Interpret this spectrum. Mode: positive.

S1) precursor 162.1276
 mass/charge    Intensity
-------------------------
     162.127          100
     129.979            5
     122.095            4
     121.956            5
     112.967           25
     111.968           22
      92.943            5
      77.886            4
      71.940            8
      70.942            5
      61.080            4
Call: The ion is C11H16N+. This ion alone may not settle the call. Eluted at 7.5 min.

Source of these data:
Organism: Rattus
MS platform: Q Exactive
Preparation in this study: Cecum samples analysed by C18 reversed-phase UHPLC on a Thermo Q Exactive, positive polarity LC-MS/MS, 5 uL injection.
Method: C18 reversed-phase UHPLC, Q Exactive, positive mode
Material: cecum
Project: SEED - Rat Cecum
